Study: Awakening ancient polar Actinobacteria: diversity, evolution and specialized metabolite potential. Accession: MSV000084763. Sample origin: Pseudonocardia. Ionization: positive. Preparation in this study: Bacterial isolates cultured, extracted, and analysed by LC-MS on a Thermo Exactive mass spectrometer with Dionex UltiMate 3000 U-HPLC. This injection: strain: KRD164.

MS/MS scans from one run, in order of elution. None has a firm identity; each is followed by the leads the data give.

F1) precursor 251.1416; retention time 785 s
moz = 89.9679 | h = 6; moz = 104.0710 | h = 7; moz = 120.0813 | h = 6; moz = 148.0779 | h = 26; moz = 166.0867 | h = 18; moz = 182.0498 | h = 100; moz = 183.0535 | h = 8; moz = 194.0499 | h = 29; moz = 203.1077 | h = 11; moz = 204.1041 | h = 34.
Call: By mass alone: 104.0710 C4H10NO2+.

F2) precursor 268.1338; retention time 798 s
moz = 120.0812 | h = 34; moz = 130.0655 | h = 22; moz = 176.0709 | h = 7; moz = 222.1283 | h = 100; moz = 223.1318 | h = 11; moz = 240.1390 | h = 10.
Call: Losses from the precursor: CH2O2 to 222.1283. Tentative formulas, best first: C17H18NO2+ (49% of fragment height). Top candidate: [M+H]+ of C17H17NO2. Under C17H18NO2+: fragment formulas: 240.1390 C16H18NO+, 222.1283 C16H16N+, 176.0709 C10H10NO2+, 130.0655 C9H8N+, 120.0812 C8H10N+.

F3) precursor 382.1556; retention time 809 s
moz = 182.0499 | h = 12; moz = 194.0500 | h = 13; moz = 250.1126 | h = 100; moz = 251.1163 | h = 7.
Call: [M+H]+ of C16H23N5O4S, probably CSc1nc(NCC=C(C)C)c2ncn(C3OC(CO)C(O)C3O)c2n1.
Chance of each structure for C16H23N5O4S [M+H]+: 0.74 CSc1nc(NCC=C(C)C)c2ncn(C3OC(CO)C(O)C3O)c2n1; 0.26 not listed
Annotated peaks: m/z 250.1126 C11H16N5S+ (*n1cnc2c(NCC=C(C)C)nc(SC)nc21); m/z 194.0500 C7H8N5S+ (C9H16O4 lost); m/z 182.0499 C6H8N5S+

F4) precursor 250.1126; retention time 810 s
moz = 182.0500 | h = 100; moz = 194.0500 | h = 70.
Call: [M+H]+ of C11H15N5S; best candidate, uncertain: N-(3-methylbut-2-enyl)-2-methylsulfanyl-7H-purin-6-amine, CSc1nc(NCC=C(C)C)c2[nH]cnc2n1.
Chance of each structure for C11H15N5S [M+H]+: 0.59 N-(3-methylbut-2-enyl)-2-methylsulfanyl-7H-purin-6-amine, CSc1nc(NCC=C(C)C)c2[nH]cnc2n1; 0.41 not listed
Annotated peaks: m/z 194.0500 C7H8N5S+ (C4H8 lost); m/z 182.0500 C6H8N5S+ (C5H8 lost)

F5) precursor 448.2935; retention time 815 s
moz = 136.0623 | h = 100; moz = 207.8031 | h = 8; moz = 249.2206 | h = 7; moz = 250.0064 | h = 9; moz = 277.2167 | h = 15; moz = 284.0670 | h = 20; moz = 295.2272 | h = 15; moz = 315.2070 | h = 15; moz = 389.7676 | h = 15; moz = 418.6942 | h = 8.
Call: Ion C23H38N5O4+, likely [M+H]+ of C23H37N5O4; structure open. This scan alone may not settle the call.
Annotated peaks: m/z 315.2070 C19H27N2O2+ (C4H11N3O2 lost); m/z 295.2272 C18H31O3+ (C5H7N5O lost); m/z 277.2167 C18H29O2+ (C5H9N5O2 lost); m/z 136.0623 C5H6N5+

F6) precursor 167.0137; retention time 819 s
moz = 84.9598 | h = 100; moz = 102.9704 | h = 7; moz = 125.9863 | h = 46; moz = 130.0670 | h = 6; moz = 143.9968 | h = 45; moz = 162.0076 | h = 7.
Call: Reads as inorganic or metal-containing ion.

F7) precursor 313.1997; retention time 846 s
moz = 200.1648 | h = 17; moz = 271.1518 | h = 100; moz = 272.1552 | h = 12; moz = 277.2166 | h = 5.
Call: Losses from the precursor: C3H6 to 271.1518.

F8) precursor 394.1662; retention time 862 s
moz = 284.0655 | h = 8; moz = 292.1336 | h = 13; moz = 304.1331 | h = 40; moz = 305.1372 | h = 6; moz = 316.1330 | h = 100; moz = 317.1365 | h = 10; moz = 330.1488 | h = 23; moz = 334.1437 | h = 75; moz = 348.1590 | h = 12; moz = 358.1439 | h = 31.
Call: Ion C23H24NO5+, likely [M+H]+ of C23H23NO5; structure open.
Annotated peaks: m/z 358.1439 C23H20NO3+ (2 H2O lost); m/z 348.1590 C22H22NO3+ (CH2O2 lost); m/z 334.1437 C21H20NO3+ (C2H4O2 lost); m/z 330.1488 C22H20NO2+ (CH2O2 + H2O lost); m/z 316.1330 C21H18NO2+ (C2H6O3 lost); m/z 304.1331 C20H18NO2+ (C3H6O3 lost); m/z 292.1336 C19H18NO2+ (C4H6O3 lost)

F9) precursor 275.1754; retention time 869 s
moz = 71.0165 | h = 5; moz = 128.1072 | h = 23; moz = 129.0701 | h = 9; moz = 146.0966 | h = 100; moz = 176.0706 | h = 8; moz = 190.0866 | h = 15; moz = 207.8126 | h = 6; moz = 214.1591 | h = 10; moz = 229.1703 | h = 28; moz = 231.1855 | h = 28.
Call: Losses from the precursor: CO2 to 231.1855, CH2O2 to 229.1703. By mass alone: 146.0966 C10H12N+, 129.0701 C10H9+, 128.1072 C7H14NO+. Tentative formulas, best first: C16H23N2O2+ (67% of fragment height).

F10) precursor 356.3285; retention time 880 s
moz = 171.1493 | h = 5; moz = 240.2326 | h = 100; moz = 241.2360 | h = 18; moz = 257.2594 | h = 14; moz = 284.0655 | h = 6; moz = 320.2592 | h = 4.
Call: Tentative formulas, best first: C20H42N3O2+ (39% of fragment height).

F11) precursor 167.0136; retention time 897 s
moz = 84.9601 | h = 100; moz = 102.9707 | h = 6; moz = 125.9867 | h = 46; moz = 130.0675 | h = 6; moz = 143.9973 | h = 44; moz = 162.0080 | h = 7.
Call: Reads as inorganic or metal-containing ion.

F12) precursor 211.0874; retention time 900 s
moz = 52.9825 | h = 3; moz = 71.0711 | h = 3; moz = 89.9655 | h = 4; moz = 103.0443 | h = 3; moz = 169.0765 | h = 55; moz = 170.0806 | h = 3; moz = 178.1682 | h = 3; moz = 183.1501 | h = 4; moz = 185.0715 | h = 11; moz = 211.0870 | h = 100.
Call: Ion C13H11N2O+, likely [M+H]+ of C13H10N2O; structure open. This scan alone may not settle the call.
Chance of each structure for C13H10N2O [M+H]+: 0.31 1-acetyl beta carboline, CC(=O)c1nccc2c1[nH]c1ccccc12; 0.03 1-(9H-pyrido[3,4-b]indol-3-yl)ethanone, CC(=O)c1cc2c(cn1)[nH]c1ccccc12; 0.66 not listed
Annotated peaks: m/z 211.0870 C13H11N2O+ precursor; m/z 185.0715 C11H9N2O+ (C2H2 lost); m/z 169.0765 C11H9N2+ (C2H2O lost)

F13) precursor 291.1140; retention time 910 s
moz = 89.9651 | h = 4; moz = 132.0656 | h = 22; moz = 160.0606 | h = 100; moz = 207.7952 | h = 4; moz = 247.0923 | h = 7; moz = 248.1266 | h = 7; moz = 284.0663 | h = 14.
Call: The ion is C18H15N2O2+. This scan alone may not settle the call. Much of the strong signal is not assigned to this ion.

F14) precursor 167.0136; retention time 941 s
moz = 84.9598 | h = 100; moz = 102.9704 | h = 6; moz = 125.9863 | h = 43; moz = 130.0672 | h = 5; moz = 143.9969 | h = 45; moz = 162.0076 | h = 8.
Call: Reads as inorganic or metal-containing ion.

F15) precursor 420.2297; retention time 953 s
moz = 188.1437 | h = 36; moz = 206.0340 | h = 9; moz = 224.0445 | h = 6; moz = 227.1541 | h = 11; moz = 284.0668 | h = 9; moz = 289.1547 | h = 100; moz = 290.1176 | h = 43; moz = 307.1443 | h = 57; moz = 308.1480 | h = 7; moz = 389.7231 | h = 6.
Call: Ion C25H30N3O3+, likely [M+H]+ of C25H29N3O3; structure open. Class: Carboxylic acids and derivatives.
Annotated peaks: m/z 307.1443 C19H19N2O2+ (C6H11NO lost); m/z 290.1176 C19H16NO2+ (C6H14N2O lost); m/z 289.1547 C16H21N2O3+ (C9H9N lost); m/z 227.1541 C15H19N2+ (C10H11NO3 lost); m/z 188.1437 C13H18N+

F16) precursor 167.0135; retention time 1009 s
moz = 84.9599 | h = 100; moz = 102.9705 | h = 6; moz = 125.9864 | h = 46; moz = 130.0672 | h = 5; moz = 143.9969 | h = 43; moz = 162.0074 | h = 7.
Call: Reads as inorganic or metal-containing ion.

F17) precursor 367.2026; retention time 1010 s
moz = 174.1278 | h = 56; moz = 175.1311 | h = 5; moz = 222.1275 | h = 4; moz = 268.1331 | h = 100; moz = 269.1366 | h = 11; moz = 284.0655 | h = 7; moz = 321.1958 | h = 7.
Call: Best ion formula, uncertain: C22H27N2O3+. This scan alone may not settle the call.
Annotated peaks: m/z 321.1958 C21H25N2O+ (CH2O2 lost); m/z 268.1331 C17H18NO2+ (C5H9NO lost); m/z 222.1275 C16H16N+ (C6H11NO3 lost); m/z 174.1278 C12H16N+ (C10H11NO3 lost)

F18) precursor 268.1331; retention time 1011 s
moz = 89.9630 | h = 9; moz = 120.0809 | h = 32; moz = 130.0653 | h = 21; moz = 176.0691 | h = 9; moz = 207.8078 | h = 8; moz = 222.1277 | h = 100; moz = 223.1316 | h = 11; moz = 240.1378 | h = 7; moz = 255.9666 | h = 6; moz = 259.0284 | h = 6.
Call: Ion C17H18NO2+, likely [M+H]+ of C17H17NO2; structure open. This scan alone may not settle the call.
Annotated peaks: m/z 240.1378 C16H18NO+ (CO lost); m/z 222.1277 C16H16N+ (CH2O2 lost); m/z 130.0653 C9H8N+ (C8H10O2 lost); m/z 120.0809 C8H10N+ (C9H8O2 lost)

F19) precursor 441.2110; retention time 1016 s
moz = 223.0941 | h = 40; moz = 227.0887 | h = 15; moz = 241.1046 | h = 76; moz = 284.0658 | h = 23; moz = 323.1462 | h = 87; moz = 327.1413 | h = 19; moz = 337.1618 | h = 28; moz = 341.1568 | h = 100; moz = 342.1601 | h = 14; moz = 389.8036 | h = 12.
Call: Tentative formulas, best first: C20H34NaO9+ (58% of fragment height).

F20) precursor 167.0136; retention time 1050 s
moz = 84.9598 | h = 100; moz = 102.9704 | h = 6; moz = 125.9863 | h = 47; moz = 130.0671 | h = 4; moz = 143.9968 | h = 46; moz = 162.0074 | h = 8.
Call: Reads as inorganic or metal-containing ion.

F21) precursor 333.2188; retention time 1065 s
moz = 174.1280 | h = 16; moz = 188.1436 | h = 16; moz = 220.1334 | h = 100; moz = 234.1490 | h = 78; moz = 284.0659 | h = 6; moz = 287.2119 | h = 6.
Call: Ion C19H29N2O3+, likely [M+H]+ of C19H28N2O3; structure open.
Annotated peaks: m/z 287.2119 C18H27N2O+ (CH2O2 lost); m/z 234.1490 C14H20NO2+ (C5H9NO lost); m/z 220.1334 C13H18NO2+ (C6H11NO lost); m/z 188.1436 C13H18N+ (C6H11NO3 lost); m/z 174.1280 C12H16N+ (C7H13NO3 lost)

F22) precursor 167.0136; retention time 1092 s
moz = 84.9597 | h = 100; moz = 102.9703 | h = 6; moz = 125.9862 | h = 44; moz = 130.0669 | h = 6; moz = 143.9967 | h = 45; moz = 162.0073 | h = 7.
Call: Reads as inorganic or metal-containing ion.

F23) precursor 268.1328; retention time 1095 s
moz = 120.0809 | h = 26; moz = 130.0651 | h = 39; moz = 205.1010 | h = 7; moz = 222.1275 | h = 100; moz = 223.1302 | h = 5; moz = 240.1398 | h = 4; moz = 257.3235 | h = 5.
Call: Best ion formula, uncertain: C17H18NO2+. This scan alone may not settle the call.
Annotated peaks: m/z 222.1275 C16H16N+ (CH2O2 lost); m/z 205.1010 C16H13+ (CH5NO2 lost); m/z 130.0651 C9H8N+ (C8H10O2 lost); m/z 120.0809 C8H10N+ (C9H8O2 lost)

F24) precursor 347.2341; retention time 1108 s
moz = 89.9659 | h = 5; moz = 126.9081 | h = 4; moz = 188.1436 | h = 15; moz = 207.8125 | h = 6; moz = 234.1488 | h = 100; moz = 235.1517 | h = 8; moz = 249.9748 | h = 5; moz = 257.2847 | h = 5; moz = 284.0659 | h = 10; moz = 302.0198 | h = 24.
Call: Tentative formulas, best first: C20H31N2O3+ (26% of fragment height).

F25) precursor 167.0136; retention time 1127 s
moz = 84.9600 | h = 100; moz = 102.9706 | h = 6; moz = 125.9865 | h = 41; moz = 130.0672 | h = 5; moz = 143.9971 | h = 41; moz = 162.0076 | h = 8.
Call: Reads as inorganic or metal-containing ion.

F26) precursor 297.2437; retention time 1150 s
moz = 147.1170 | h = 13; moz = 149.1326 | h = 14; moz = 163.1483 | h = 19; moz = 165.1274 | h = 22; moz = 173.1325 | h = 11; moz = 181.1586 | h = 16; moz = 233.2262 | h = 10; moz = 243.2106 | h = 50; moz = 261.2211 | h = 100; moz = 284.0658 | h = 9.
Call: Ion C18H33O3+, likely [M+H]+ of C18H32O3; structure open.
Annotated peaks: m/z 261.2211 C18H29O+ (2 H2O lost); m/z 243.2106 C18H27+ (3 H2O lost); m/z 233.2262 C17H29+ (CH2O2 + H2O lost); m/z 181.1586 C12H21O+ (C6H12O2 lost); m/z 165.1274 C11H17O+ (C7H16O2 lost); m/z 163.1483 C12H19+ (C6H14O3 lost); m/z 149.1326 C11H17+ (C7H16O3 lost); m/z 147.1170 C11H15+ (C7H18O3 lost)

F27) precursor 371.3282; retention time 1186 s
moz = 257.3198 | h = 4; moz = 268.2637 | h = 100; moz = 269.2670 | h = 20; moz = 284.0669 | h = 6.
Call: Best ion formula, uncertain: C21H43N2O3+. This scan alone may not settle the call.
Annotated peaks: m/z 268.2637 C17H34NO+ (C4H9NO2 lost)

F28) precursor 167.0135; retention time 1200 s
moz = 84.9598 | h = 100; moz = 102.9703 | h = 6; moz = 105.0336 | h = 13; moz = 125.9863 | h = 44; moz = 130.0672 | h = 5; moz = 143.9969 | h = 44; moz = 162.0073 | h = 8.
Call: Reads as inorganic or metal-containing ion.

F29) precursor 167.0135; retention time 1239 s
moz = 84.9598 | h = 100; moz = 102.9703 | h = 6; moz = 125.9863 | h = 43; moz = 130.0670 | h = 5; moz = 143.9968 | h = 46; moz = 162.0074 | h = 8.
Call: Reads as inorganic or metal-containing ion.

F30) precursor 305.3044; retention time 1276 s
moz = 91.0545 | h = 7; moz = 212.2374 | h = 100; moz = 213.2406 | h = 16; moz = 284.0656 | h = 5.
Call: The ion is C21H38N+. What was isolated is the M+1 isotope of that ion.

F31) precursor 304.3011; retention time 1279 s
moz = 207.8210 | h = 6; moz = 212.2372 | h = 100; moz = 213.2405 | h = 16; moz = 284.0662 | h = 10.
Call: The ion is C21H38N+. Class: Benzene and substituted derivatives. This scan alone may not settle the call.
Annotated peaks: m/z 212.2372 C14H30N+ (C7H8 lost)

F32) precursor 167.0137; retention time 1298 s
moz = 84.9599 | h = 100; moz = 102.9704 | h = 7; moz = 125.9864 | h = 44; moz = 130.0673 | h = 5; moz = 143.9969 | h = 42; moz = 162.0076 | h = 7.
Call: Reads as inorganic or metal-containing ion.

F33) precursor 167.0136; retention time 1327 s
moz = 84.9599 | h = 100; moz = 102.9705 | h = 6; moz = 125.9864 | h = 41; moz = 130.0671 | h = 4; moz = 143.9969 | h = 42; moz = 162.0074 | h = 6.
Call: Reads as inorganic or metal-containing ion.

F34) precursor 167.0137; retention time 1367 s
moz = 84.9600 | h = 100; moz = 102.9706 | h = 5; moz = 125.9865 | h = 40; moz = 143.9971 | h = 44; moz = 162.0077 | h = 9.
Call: Reads as inorganic or metal-containing ion.
